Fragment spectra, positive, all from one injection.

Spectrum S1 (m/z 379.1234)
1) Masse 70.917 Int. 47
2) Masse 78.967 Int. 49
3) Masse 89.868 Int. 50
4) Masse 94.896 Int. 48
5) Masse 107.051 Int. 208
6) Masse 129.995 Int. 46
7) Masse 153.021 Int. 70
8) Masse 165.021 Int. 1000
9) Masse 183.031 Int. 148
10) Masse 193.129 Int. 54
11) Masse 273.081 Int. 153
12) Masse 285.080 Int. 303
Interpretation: Candidate ion formulas, none certain: C20H19N4O2S+ (score 0.50, explains 75%). The first would be C20H18N4O2S as [M+H]+. Assuming C20H19N4O2S+: assigned ions: 285.080 C14H13N4OS+, 273.081 C13H13N4OS+. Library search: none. Elutes at 361 s.

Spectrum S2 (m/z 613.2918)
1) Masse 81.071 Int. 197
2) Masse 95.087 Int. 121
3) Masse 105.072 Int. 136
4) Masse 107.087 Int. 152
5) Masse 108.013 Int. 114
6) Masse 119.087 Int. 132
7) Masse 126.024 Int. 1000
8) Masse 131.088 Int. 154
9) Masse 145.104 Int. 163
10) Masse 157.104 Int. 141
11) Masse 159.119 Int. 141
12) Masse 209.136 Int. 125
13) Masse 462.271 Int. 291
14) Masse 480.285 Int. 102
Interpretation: Formula: undetermined. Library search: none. Elutes at 361 s.

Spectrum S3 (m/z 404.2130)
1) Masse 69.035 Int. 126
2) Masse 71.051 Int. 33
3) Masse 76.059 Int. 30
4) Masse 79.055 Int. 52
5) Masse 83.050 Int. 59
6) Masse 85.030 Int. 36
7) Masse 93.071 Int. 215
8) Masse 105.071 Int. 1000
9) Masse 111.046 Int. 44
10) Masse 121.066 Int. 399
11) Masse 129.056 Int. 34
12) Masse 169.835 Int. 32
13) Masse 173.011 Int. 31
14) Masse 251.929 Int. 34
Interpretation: Tentative composition C19H34NO6S+. This scan alone may not settle the call. Some main peaks are unassigned, so the spectrum may be mixed. Elutes at 372 s.

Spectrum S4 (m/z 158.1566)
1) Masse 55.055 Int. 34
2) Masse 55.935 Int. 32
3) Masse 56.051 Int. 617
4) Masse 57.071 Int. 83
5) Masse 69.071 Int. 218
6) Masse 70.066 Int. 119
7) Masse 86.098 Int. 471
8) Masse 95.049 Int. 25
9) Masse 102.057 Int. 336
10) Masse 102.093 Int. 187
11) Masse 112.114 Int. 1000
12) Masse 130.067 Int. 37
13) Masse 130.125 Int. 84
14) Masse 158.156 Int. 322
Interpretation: Precursor loses C2H6O to 112.114, C4H8 to 102.093. Formula: undetermined. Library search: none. Elutes at 377 s.

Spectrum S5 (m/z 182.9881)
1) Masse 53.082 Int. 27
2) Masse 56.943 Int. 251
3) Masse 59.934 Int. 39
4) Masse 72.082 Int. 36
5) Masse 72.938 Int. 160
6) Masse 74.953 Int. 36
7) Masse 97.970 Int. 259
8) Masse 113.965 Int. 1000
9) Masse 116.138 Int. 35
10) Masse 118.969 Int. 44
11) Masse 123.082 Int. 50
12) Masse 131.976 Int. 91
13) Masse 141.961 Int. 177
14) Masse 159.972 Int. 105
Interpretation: Reads as inorganic or metal-containing ion. Elutes at 380 s.

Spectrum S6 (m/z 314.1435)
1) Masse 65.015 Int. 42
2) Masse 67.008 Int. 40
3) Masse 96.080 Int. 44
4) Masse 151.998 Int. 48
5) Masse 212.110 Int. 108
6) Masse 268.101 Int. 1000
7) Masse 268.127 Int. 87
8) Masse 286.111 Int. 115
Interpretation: Precursor loses C2H4 to 286.111, C2H6O to 268.101. Candidate ion formulas, none certain: C15H24NO4S+ (score 0.48, explains 67%). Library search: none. Elutes at 382 s.

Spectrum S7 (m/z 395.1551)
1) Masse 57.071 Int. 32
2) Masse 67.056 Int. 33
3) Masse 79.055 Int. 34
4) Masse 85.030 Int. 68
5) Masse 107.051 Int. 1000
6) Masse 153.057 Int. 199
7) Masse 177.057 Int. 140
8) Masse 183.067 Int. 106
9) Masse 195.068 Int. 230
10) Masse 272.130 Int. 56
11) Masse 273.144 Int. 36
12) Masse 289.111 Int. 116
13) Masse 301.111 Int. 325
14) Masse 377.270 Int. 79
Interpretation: Candidate ion formulas, none certain: C21H23N4O2S+ (score 0.30, explains 75%). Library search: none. Elutes at 384 s.

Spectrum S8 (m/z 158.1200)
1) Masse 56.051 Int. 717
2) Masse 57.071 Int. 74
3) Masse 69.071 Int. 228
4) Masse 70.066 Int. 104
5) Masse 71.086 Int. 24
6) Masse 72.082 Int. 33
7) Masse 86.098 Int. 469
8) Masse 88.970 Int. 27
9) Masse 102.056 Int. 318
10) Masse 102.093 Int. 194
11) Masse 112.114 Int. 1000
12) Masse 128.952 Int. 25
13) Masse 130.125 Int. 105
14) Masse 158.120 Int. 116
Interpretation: Precursor loses CO to 130.125, CH2O2 to 112.114, C4H8 to 102.056. Formula: undetermined. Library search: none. Elutes at 387 s.

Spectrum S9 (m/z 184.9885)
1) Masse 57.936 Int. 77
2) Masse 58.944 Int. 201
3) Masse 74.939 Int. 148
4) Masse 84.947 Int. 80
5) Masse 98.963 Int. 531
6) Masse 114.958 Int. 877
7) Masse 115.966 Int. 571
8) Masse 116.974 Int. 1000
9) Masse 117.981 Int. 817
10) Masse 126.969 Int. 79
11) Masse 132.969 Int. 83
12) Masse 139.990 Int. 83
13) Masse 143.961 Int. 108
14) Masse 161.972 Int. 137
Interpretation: Reads as inorganic or metal-containing ion. Elutes at 388 s.

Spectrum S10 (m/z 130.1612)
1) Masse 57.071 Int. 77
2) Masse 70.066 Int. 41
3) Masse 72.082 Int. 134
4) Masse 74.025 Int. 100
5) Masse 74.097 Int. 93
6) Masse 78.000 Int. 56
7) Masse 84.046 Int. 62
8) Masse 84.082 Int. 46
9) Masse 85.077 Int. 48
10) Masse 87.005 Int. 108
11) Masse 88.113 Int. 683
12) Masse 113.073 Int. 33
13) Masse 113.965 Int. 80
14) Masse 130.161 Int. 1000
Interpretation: Precursor loses C3H6 to 88.113, C4H8 to 74.097. Formula: undetermined. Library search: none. Elutes at 390 s.

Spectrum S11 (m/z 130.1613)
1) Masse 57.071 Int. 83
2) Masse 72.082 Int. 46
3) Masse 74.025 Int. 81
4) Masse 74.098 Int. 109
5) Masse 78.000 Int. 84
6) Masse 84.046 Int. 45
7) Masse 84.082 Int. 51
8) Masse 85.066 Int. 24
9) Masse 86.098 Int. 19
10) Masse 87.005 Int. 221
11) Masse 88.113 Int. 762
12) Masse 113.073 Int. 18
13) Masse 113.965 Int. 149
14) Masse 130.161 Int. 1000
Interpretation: Precursor loses C3H6 to 88.113, C4H8 to 74.098. Formula: undetermined. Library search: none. Elutes at 419 s.

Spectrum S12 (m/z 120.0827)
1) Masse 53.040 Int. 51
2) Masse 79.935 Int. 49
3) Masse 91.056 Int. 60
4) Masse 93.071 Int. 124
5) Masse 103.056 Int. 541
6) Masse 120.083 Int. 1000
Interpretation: Precursor loses NH3 to 103.056, HCN to 93.071. Formula: undetermined. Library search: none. Elutes at 427 s.

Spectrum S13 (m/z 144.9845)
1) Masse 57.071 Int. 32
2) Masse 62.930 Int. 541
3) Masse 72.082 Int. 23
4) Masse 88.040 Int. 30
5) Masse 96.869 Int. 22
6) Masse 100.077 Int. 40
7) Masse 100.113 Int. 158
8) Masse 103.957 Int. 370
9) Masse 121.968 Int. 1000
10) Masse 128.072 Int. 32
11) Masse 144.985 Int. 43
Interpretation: Reads as inorganic or metal-containing ion. Elutes at 439 s.

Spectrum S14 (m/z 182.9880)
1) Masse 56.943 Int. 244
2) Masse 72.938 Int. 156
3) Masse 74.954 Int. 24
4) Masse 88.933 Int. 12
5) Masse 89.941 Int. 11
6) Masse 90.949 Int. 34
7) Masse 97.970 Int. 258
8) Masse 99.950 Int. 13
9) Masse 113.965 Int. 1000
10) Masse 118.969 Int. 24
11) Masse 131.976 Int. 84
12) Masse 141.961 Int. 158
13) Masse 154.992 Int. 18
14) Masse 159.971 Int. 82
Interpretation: Reads as inorganic or metal-containing ion. Elutes at 449 s.

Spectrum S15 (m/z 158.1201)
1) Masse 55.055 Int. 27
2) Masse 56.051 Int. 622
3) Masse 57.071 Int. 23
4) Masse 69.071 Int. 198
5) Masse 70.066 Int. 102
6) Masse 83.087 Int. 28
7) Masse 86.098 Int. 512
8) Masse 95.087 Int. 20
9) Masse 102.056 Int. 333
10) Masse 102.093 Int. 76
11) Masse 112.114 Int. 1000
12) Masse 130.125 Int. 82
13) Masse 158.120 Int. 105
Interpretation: Precursor loses CH2O2 to 112.114, C4H8 to 102.056. Formula: undetermined. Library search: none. Elutes at 453 s.

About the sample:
Organism or sample type: Mus musculus
Instrument: Q Exactive
Data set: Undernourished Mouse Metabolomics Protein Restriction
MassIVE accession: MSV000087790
